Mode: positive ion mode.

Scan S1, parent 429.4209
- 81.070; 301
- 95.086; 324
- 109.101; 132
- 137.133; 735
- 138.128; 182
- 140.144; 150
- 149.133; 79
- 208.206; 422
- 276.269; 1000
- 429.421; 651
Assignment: [M+H]+ of C29H52N2; a weak lead is CC(C)=CCNCCCCN(CC=C(C)C)CC1C(C)=CCC2C(C)(C)CCCC12C or something close to it. Retention time: 8.5 min.
Ranked candidates for C29H52N2 [M+H]+: CC(C)=CCNCCCCN(CC=C(C)C)CC1C(C)=CCC2C(C)(C)CCCC12C: 19% | CC(C)=CCCC(C)=CCCC(C)=CCNCCCCNCC=C(C)CCC=C(C)C (in silico): 10% | none of these: 71%
Annotated peaks: 81.070 = C6H9+ | 95.086 = C7H11+ | 109.101 = C8H13+ | 137.133 = C10H17+ | 138.128 = C9H16N+ | 140.144 = C9H18N+ | 149.133 = C11H17+ | 208.206 = C14H26N+ | 276.269 = C19H34N+ | 429.421 = C29H53N2+ (precursor)

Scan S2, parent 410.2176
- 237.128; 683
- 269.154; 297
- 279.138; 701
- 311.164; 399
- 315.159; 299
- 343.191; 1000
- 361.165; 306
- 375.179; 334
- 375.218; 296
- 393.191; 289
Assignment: Ion C21H32NO7+, likely [M+NH4]+ of C21H28O7; structure open. This scan alone may not settle the call. Retention time: 8.5 min.
Annotated peaks: 269.154 = C18H21O2+ | 279.138 = C19H19O2+ | 311.164 = C20H23O3+ | 315.159 = C19H23O4+ | 361.165 = C20H25O6+ | 393.191 = C21H29O7+

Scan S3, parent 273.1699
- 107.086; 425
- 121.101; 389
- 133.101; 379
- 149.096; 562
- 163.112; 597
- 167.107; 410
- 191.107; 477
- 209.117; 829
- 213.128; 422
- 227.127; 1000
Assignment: Ion C14H25O5+, likely [M+H]+ of C14H24O5; structure open. Retention time: 8.7 min.
Annotated peaks: 107.086 = C8H11+ | 121.101 = C9H13+ | 133.101 = C10H13+ | 149.096 = C10H13O+ | 163.112 = C11H15O+ | 167.107 = C10H15O2+ | 191.107 = C12H15O2+ | 209.117 = C12H17O3+

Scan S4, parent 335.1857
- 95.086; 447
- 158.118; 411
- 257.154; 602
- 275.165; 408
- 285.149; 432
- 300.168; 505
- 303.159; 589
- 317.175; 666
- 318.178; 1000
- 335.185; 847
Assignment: Composition C19H27O5+; not identified further. Retention time: 9.0 min.
Annotated peaks: 95.086 = C7H11+ | 257.154 = C17H21O2+ | 275.165 = C17H23O3+ | 285.149 = C18H21O3+ | 303.159 = C18H23O4+ | 317.175 = C19H25O4+ | 335.185 = C19H27O5+ (precursor)

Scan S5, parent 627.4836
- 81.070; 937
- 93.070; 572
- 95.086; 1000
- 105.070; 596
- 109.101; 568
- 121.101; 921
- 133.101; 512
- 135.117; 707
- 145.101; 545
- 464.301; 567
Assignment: Ion C36H67O8+, likely [M+H]+ of C36H66O8; structure open. Retention time: 9.3 min.
Annotated peaks: 81.070 = C6H9+ | 93.070 = C7H9+ | 95.086 = C7H11+ | 105.070 = C8H9+ | 109.101 = C8H13+ | 121.101 = C9H13+ | 133.101 = C10H13+ | 135.117 = C10H15+ | 145.101 = C11H13+

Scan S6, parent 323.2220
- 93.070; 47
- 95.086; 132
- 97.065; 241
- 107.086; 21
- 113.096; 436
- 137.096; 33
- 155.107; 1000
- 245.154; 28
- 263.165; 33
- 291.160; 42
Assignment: Tentative composition C19H31O4+. Retention time: 9.3 min.
Annotated peaks: 93.070 = C7H9+ | 95.086 = C7H11+ | 97.065 = C6H9O+ | 113.096 = C7H13O+ | 155.107 = C9H15O2+

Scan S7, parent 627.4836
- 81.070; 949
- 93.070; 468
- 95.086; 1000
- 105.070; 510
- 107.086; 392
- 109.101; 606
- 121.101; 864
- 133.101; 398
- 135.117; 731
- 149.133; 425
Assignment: Ion C36H67O8+, likely [M+H]+ of C36H66O8; structure open. Retention time: 9.4 min.
Annotated peaks: 81.070 = C6H9+ | 93.070 = C7H9+ | 95.086 = C7H11+ | 105.070 = C8H9+ | 107.086 = C8H11+ | 109.101 = C8H13+ | 121.101 = C9H13+ | 133.101 = C10H13+ | 135.117 = C10H15+ | 149.133 = C11H17+

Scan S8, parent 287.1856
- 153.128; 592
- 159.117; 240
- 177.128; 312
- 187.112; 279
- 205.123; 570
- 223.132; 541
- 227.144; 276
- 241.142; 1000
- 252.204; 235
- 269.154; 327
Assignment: Ion C15H27O5+, likely [M+H]+ of C15H26O5; structure open. Retention time: 9.4 min.
Annotated peaks: 153.128 = C10H17O+ | 159.117 = C12H15+ | 177.128 = C12H17O+ | 187.112 = C13H15O+ | 205.123 = C13H17O2+ | 223.132 = C13H19O3+

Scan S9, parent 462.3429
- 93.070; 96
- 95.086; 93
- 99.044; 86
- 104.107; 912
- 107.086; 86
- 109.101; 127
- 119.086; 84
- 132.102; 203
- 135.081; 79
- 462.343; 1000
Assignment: [M+H]+ of C24H47NO7; a weak lead is LDGCC 14:0, CCCCCCCCCCCCCC(=O)OCC(O)COC(OCC[N+](C)(C)C)C(=O)[O-] or something close to it. Retention time: 9.4 min.
Ranked candidates for C24H47NO7 [M+H]+: LDGCC 14:0, CCCCCCCCCCCCCC(=O)OCC(O)COC(OCC[N+](C)(C)C)C(=O)[O-]: 41% | none of these: 59%
Annotated peaks: 93.070 = C7H9+ | 95.086 = C7H11+ | 99.044 = C5H7O2+ | 104.107 = C5H14NO+ | 107.086 = C8H11+ | 109.101 = C8H13+ | 119.086 = C9H11+ | 132.102 = C6H14NO2+ | 135.081 = C9H11O+ | 462.343 = C24H48NO7+ (precursor)

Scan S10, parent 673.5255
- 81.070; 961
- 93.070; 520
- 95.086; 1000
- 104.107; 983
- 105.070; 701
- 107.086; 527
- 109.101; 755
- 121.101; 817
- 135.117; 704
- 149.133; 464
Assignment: Ranked ion formulas (unconfirmed): C39H69N4O5+, score 0.11. By mass alone: 149.133 C11H17+, 135.117 C10H15+, 121.101 C9H13+, 109.101 C8H13+, 107.086 C8H11+, 105.070 C8H9+, 104.107 C5H14NO+, 95.086 C7H11+, 93.070 C7H9+, 81.070 C6H9+. Commonly read as 104.107 (choline), though other structures fit. Retention time: 9.5 min.

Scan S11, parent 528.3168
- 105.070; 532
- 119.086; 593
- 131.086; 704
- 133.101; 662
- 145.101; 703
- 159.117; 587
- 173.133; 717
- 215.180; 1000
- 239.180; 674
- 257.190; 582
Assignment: Tentative composition C27H46NO9+. Retention time: 9.6 min.
Annotated peaks: 105.070 = C8H9+ | 119.086 = C9H11+ | 131.086 = C10H11+ | 133.101 = C10H13+ | 145.101 = C11H13+ | 159.117 = C12H15+ | 173.133 = C13H17+ | 215.180 = C16H23+ | 239.180 = C18H23+ | 257.190 = C18H25O+

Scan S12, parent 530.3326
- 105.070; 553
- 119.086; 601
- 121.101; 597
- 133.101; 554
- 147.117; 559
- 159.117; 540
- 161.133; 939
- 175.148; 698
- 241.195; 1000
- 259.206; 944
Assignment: Ranked ion formulas (unconfirmed): C27H48NO9+, score 0.88. If C27H48NO9+: peaks explained: 259.206 C18H27O+, 241.195 C18H25+, 175.148 C13H19+, 161.133 C12H17+, 159.117 C12H15+, 147.117 C11H15+, 133.101 C10H13+, 121.101 C9H13+, 119.086 C9H11+, 105.070 C8H9+. Retention time: 9.6 min.

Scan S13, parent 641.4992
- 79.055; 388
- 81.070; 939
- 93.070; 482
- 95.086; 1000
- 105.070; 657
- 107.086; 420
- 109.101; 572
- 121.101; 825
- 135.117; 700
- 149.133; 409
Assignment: Ion C37H69O8+, likely [M+H]+ of C37H68O8; structure open. Retention time: 9.7 min.
Annotated peaks: 79.055 = C6H7+ | 81.070 = C6H9+ | 93.070 = C7H9+ | 95.086 = C7H11+ | 105.070 = C8H9+ | 107.086 = C8H11+ | 109.101 = C8H13+ | 121.101 = C9H13+ | 135.117 = C10H15+ | 149.133 = C11H17+

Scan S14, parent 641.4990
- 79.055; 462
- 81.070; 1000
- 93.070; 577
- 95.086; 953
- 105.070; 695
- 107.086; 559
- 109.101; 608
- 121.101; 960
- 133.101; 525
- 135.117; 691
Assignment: Ion C37H69O8+, likely [M+H]+ of C37H68O8; structure open. Retention time: 9.9 min.
Annotated peaks: 79.055 = C6H7+ | 81.070 = C6H9+ | 93.070 = C7H9+ | 95.086 = C7H11+ | 105.070 = C8H9+ | 107.086 = C8H11+ | 109.101 = C8H13+ | 121.101 = C9H13+ | 133.101 = C10H13+ | 135.117 = C10H15+

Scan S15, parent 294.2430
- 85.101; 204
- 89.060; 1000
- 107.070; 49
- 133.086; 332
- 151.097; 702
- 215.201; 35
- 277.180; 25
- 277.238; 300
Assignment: Tentative composition C18H32NO2+. This scan alone may not settle the call. Retention time: 9.9 min.

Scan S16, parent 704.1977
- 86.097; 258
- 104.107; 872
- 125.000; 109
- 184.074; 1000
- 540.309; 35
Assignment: By mass alone: 104.107 C5H14NO+, 86.097 C5H12N+. Commonly read as 104.107 (choline), though other structures fit. Retention time: 9.9 min.

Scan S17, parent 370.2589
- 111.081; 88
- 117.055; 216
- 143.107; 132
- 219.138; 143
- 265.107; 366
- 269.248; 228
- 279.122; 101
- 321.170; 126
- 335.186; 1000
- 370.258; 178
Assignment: Tentative composition C20H36NO5+. Much of the strong signal is not assigned to this ion. Retention time: 9.9 min.

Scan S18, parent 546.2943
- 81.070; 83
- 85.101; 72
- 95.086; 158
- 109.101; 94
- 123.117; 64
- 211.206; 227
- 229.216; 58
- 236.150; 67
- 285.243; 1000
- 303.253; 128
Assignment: A weak lead: SQMG 14:0, C23H44O11S, [M+NH4]+. Retention time: 10.0 min.
Annotated peaks: 81.070 = C6H9+ | 85.101 = C6H13+ | 95.086 = C7H11+ | 109.101 = C8H13+ | 123.117 = C9H15+ | 211.206 = C14H27O+ | 229.216 = C14H29O2+ | 236.150 = C10H22NO5+ | 285.243 = C17H33O3+ | 303.253 = C17H35O4+

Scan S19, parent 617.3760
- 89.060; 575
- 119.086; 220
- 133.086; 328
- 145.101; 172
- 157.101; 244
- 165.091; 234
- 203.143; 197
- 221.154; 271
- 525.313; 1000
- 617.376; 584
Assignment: Ranked ion formulas (unconfirmed): C29H53N4O10+, score 0.76. The first would be C29H52N4O10 as [M+H]+. If C29H53N4O10+: assigned ions: 525.313 C22H45N4O10+, 221.154 C14H21O2+, 203.143 C14H19O+, 165.091 C10H13O2+, 157.101 C12H13+, 145.101 C11H13+, 133.086 C6H13O3+, 119.086 C9H11+, 89.060 C4H9O2+. Retention time: 10.1 min.

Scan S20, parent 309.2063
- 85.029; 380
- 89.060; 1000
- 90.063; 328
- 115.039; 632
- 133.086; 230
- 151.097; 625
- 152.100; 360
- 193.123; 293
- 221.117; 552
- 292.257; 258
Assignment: Ion C18H29O4+, likely [M+H]+ of C18H28O4; structure open. Retention time: 10.2 min.
Annotated peaks: 85.029 = C4H5O2+ | 115.039 = C5H7O3+ | 151.097 = C6H15O4+ | 193.123 = C12H17O2+ | 221.117 = C13H17O3+

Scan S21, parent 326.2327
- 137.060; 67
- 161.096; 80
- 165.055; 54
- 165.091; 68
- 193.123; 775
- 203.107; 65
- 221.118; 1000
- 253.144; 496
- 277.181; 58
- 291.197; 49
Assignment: Ion C18H32NO4+, likely [M+NH4]+ of C18H28O4; structure open. Retention time: 10.4 min.
Annotated peaks: 137.060 = C8H9O2+ | 161.096 = C11H13O+ | 165.055 = C9H9O3+ | 165.091 = C10H13O2+ | 193.123 = C12H17O2+ | 253.144 = C14H21O4+ | 277.181 = C17H25O3+ | 291.197 = C18H27O3+

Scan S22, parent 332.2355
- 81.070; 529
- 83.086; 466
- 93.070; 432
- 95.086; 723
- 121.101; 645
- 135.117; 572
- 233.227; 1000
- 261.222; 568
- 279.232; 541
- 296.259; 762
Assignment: Mass differences fit HCl to 296.259. By mass alone: 135.117 C10H15+, 121.101 C9H13+, 95.086 C7H11+, 93.070 C7H9+, 83.086 C6H11+, 81.070 C6H9+. Retention time: 10.4 min.

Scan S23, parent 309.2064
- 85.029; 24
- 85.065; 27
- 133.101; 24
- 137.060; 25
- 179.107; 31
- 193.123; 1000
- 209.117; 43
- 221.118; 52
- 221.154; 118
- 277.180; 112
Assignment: Ion C18H29O4+, likely [M+H]+ of C18H28O4; structure open. Retention time: 10.4 min.
Annotated peaks: 193.123 = C12H17O2+ | 209.117 = C12H17O3+ | 221.118 = C13H17O3+ | 221.154 = C14H21O2+ | 277.180 = C17H25O3+

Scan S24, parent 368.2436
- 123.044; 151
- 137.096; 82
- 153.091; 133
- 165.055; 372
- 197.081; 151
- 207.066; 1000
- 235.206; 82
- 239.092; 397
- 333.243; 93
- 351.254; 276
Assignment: Tentative composition C20H34NO5+. This scan alone may not settle the call. Retention time: 10.5 min.

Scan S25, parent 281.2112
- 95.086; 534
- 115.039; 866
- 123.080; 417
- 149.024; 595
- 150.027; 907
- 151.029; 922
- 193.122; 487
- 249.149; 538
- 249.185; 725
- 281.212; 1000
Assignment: Tentative composition C17H29O3+. Retention time: 10.5 min.
Annotated peaks: 95.086 = C7H11+ | 115.039 = C5H7O3+ | 123.080 = C8H11O+ | 193.122 = C12H17O2+ | 249.185 = C16H25O2+ | 281.212 = C17H29O3+ (precursor)

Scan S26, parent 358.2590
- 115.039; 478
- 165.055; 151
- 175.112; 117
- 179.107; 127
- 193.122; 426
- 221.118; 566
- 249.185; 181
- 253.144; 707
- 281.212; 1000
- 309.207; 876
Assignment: Ion C19H36NO5+, likely [M+NH4]+ of C19H32O5; structure open. Retention time: 10.6 min.
Annotated peaks: 115.039 = C5H7O3+ | 165.055 = C9H9O3+ | 175.112 = C12H15O+ | 179.107 = C11H15O2+ | 193.122 = C12H17O2+ | 249.185 = C16H25O2+ | 281.212 = C17H29O3+ | 309.207 = C18H29O4+

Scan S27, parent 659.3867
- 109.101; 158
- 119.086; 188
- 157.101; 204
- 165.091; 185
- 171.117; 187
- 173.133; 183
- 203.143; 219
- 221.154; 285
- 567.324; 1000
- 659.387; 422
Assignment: Ranked ion formulas (unconfirmed): C31H55N4O11+, score 0.21; C41H56O5P+, score 0.19. By mass alone: 173.133 C13H17+, 171.117 C13H15+, 165.091 C10H13O2+, 157.101 C12H13+, 119.086 C9H11+, 109.101 C8H13+. Retention time: 10.6 min.

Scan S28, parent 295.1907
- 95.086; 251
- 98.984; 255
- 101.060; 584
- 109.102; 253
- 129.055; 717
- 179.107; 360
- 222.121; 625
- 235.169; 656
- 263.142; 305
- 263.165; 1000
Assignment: Ion C17H27O4+, likely [M+H]+ of C17H26O4; structure open. Retention time: 10.6 min.
Annotated peaks: 95.086 = C7H11+ | 101.060 = C5H9O2+ | 109.102 = C8H13+ | 129.055 = C6H9O3+ | 179.107 = C11H15O2+ | 235.169 = C15H23O2+ | 263.165 = C16H23O3+

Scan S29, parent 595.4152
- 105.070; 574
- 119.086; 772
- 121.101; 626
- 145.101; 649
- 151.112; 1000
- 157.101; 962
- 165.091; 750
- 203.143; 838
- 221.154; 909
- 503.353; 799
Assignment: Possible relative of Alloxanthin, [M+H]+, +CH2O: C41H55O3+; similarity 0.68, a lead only. Ranked ion formulas (unconfirmed): C41H55O3+, score 0.87. The first would be C41H54O3 as [M+H]+. If C41H55O3+: main product ions: 503.353 C34H47O3+, 221.154 C14H21O2+, 203.143 C14H19O+, 165.091 C10H13O2+, 157.101 C12H13+, 151.112 C10H15O+, 145.101 C11H13+, 121.101 C9H13+, 119.086 C9H11+, 105.070 C8H9+. Retention time: 10.6 min.

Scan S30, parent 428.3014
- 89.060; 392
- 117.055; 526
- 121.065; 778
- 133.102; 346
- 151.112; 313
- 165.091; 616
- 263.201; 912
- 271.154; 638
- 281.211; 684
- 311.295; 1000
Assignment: Tentative composition C23H42NO6+. Retention time: 10.7 min.
Annotated peaks: 117.055 = C5H9O3+ | 121.065 = C8H9O+ | 133.102 = C10H13+ | 151.112 = C10H15O+ | 165.091 = C10H13O2+ | 263.201 = C17H27O2+ | 271.154 = C14H23O5+ | 281.211 = C17H29O3+ | 311.295 = C20H39O2+

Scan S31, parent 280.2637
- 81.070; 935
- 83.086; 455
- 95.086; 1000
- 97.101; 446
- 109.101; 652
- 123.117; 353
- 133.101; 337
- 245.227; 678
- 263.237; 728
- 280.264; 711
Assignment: Likely the lipid FA 18:2 amide (C18H33NO, [M+H]+). Retention time: 10.8 min.
Annotated peaks: 81.070 = C6H9+ | 83.086 = C6H11+ | 95.086 = C7H11+ | 97.101 = C7H13+ | 109.101 = C8H13+ | 123.117 = C9H15+ | 133.101 = C10H13+ | 245.227 = C18H29+ | 263.237 = C18H31O+ | 280.264 = C18H34NO+ (precursor)

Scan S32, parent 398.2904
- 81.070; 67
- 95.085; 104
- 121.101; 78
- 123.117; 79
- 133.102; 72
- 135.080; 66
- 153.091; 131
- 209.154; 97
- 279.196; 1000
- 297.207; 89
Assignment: [M+NH4]+ of C22H36O5, probably Membrenone A, CCC(=O)C(C)C(OC(=O)C(C)CC)C(C)C1OC(CC)=C(C)C(=O)C1C. Retention time: 10.8 min.
Ranked candidates for C22H36O5 [M+NH4]+: Membrenone A, CCC(=O)C(C)C(OC(=O)C(C)CC)C(C)C1OC(CC)=C(C)C(=O)C1C: 74% | CCC(C)CCC(=O)C1(O)C(O)=C(C(=O)CC(C)C)C(=O)C1CCC(C)C: 6% | none of these: 20%
Annotated peaks: 81.070 = C6H9+ | 95.085 = C7H11+ | 121.101 = C9H13+ | 123.117 = C9H15+ | 133.102 = C10H13+ | 135.080 = C9H11O+ | 153.091 = C9H13O2+ | 209.154 = C13H21O2+ | 279.196 = C17H27O3+ | 297.207 = C17H29O4+

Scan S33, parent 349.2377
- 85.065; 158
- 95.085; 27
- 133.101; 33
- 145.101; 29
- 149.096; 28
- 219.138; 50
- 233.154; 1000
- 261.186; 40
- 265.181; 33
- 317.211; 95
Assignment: Ion C21H33O4+, likely [M+H]+ of C21H32O4; structure open. Retention time: 10.9 min.
Annotated peaks: 85.065 = C5H9O+ | 219.138 = C14H19O2+ | 233.154 = C15H21O2+ | 261.186 = C17H25O2+ | 317.211 = C20H29O3+

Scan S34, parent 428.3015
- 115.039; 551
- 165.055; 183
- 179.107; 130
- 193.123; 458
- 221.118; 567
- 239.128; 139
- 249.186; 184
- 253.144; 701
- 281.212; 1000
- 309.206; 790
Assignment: Ion C23H42NO6+, likely [M+NH4]+ of C23H38O6; structure open. Retention time: 10.9 min.
Annotated peaks: 115.039 = C5H7O3+ | 165.055 = C9H9O3+ | 179.107 = C11H15O2+ | 193.123 = C12H17O2+ | 221.118 = C13H17O3+ | 239.128 = C13H19O4+ | 249.186 = C16H25O2+ | 253.144 = C14H21O4+ | 281.212 = C17H29O3+ | 309.206 = C18H29O4+

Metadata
Source given for the study: Ocean Environmental Samples
Instrument: Q Exactive
Study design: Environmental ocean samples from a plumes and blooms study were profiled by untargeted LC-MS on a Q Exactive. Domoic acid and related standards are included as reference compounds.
Method: Q Exactive LC-MS
Data set: 220420 PlumesBlooms EnvMetabOrbi
Keywords: Ocean
MassIVE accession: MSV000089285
